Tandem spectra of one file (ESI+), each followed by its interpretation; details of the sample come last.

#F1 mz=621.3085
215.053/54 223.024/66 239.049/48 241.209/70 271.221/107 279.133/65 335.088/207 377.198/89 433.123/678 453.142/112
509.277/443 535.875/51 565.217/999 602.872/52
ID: Ion formula C33H51O7P2+; adduct and structure open. A better scan would help confirm this. tR 39.9 min.

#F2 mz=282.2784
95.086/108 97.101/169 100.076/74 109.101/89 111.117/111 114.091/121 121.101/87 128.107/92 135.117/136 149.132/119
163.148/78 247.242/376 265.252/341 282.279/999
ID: A weak lead: FA 18:1 amide, C18H35NO, [M+H]+. tR 40.4 min.

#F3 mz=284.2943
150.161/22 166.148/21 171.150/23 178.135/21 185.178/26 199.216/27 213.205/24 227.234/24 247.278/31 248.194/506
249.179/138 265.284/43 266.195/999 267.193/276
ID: Best ion formula, uncertain: C18H38NO+. A better scan would help confirm this. Much of the strong signal is not assigned to this ion. tR 39.3 min.

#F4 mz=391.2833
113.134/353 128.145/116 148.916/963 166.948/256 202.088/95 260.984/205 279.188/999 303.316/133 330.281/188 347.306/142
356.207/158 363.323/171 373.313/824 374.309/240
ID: Best ion formula, uncertain: C24H39O4+. A better scan would help confirm this. Much of the strong signal is not assigned to this ion. tR 39.6 min.

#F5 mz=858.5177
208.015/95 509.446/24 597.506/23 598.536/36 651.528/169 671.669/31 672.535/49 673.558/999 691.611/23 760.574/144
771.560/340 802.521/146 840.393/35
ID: C46H78NNaO10P+; most likely C46H78NO10P as [M+Na]+. No structure assigned. A better scan would help confirm this. tR 39.4 min.

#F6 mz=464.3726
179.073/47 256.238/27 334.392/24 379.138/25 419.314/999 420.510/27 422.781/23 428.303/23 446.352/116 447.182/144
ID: Ion formula C28H50NO4+; adduct and structure open. A better scan would help confirm this. tR 39.5 min.
Structure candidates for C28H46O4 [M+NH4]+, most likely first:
- Didecyl phthalate, CCCCCCCCCCOC(=O)c1ccccc1C(=O)OCCCCCCCCCC, p=0.24
- other, p=0.76

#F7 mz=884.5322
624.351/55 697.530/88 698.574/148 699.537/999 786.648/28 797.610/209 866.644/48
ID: A weak lead: PI 38:6, C47H79O13P, [M+H]+. What was isolated is the M+1 isotope of that ion. tR 39.5 min.

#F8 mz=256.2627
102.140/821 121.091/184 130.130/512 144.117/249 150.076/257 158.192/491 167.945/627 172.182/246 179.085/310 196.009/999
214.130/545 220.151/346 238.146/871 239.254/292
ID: Best ion formula, uncertain: C16H34NO+. A better scan would help confirm this. Much of the strong signal is not assigned to this ion. tR 40.8 min.

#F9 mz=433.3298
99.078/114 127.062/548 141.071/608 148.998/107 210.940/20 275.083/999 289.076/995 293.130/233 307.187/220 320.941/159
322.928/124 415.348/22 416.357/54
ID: Best ion formula, uncertain: C27H45O4+. Another ion of the same compound would help confirm this. Much of the strong signal is not assigned to this ion. tR 40.9 min.

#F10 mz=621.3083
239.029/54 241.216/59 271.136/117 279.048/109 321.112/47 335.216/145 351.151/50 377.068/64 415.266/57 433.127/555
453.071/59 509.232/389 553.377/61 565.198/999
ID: Ion formula C33H51O7P2+; adduct and structure open. A better scan would help confirm this. tR 41.0 min.

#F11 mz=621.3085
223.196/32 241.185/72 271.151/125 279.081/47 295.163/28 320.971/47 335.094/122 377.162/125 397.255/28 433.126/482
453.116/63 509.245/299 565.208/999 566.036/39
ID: Ion formula C33H51O7P2+; adduct and structure open. A better scan would help confirm this. tR 38.8 min.

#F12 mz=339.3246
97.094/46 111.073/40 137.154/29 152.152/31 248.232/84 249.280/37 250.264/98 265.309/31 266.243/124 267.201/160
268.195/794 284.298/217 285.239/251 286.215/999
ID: Best ion formula, uncertain: C22H43O2+. Much of the strong signal is not assigned to this ion. tR 39.2 min.

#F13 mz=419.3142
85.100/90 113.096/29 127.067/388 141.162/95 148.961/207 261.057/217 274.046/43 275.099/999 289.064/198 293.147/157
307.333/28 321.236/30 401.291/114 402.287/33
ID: Ion formula C26H43O4+; adduct and structure open. A better scan would help confirm this. Much of the strong signal is not assigned to this ion. tR 38.9 min.

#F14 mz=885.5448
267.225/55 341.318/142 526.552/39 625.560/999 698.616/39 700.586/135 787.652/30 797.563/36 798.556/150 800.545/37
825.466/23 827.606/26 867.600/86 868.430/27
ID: Best ion formula, uncertain: C47H82O13P+. A better scan would help confirm this. tR 40.9 min.

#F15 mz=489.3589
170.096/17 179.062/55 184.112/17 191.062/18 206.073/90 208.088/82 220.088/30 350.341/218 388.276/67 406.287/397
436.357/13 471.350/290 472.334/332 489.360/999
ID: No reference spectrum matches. Ranked ion formulas (unconfirmed): C30H50ClN2O+ 0.27. Neutral losses: NH3 to 472.334, H2O to 471.350. tR 40.8 min.

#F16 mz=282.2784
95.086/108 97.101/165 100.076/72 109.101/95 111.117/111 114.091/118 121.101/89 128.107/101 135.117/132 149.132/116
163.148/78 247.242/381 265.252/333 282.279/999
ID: A weak lead: FA 18:1 amide, C18H35NO, [M+H]+. tR 39.3 min.

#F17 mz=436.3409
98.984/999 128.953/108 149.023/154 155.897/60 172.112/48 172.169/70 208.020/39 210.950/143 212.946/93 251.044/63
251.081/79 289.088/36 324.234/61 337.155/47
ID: Best ion formula, uncertain: C26H46NO4+. Much of the strong signal is not assigned to this ion. tR 40.0 min.

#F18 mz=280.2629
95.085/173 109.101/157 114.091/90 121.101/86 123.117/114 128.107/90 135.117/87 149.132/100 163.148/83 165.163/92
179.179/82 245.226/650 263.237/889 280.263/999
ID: Probably FA 18:2 amide, C18H33NO, as [M+H]+. tR 39.6 min.

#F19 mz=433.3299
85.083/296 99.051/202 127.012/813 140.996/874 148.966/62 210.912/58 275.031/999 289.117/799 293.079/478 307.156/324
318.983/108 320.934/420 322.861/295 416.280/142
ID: Best ion formula, uncertain: C27H45O4+. Another ion of the same compound would help confirm this. Much of the strong signal is not assigned to this ion. tR 39.8 min.

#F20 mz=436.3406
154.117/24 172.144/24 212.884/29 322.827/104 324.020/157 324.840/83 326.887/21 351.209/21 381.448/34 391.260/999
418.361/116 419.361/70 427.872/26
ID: Best ion formula, uncertain: C26H46NO4+. A better scan would help confirm this. Much of the strong signal is not assigned to this ion. tR 38.9 min.

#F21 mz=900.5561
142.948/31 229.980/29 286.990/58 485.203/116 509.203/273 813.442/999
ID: Best ion formula, uncertain: C47H83NO13P+. Another ion of the same compound would help confirm this. tR 39.5 min.

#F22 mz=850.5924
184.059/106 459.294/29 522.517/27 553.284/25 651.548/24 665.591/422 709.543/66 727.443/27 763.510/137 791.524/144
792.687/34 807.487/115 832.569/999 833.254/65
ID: Best ion formula, uncertain: C48H85NO9P+. A better scan would help confirm this. tR 40.9 min.

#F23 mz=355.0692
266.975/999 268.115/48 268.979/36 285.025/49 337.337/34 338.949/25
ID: Reads as inorganic or metal-containing ion. tR 39.7 min.

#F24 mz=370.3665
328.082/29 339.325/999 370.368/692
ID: Best ion formula, uncertain: C23H48NO2+. tR 39.2 min.

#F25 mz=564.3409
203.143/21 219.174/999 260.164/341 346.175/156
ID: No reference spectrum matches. Ranked ion formulas (unconfirmed): C33H46N3O5+ 0.45. tR 40.6 min.

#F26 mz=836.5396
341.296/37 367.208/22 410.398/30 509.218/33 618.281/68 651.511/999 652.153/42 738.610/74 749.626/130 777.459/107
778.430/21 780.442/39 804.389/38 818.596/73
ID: Ion formula C46H79NO10P+; adduct and structure open. A better scan would help confirm this. tR 40.7 min.

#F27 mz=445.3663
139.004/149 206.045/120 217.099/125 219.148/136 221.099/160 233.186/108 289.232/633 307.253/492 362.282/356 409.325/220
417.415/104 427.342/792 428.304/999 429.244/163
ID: Best ion formula, uncertain: C29H49O3+. A better scan would help confirm this. Much of the strong signal is not assigned to this ion. tR 40.1 min.

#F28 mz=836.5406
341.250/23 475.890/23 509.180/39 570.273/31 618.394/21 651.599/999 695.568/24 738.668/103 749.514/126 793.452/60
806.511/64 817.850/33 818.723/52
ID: Ion formula C46H79NO10P+; adduct and structure open. A better scan would help confirm this. tR 39.6 min.

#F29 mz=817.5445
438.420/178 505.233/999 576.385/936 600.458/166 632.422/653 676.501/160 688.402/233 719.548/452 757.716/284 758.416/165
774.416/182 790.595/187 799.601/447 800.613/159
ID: Best ion formula, uncertain: C48H73N4O7+. Another ion of the same compound would help confirm this. tR 40.4 min.

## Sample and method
Species: Mus musculus
Acquired on: LTQ Orbitrap Velos
Study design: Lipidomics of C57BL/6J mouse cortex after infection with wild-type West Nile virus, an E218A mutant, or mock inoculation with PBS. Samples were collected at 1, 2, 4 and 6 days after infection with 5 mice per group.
Sample metadata: material: brain cortex; treatment: mock (PBS); method: LC-MS/MS lipidomics, positive mode, C18 150 mm; strain: C57BL/6J; extract: MPLEx chloroform/methanol, lipid phase; time: 1 days
Data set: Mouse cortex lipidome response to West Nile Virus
Keywords: omics, lipidomics, WNV
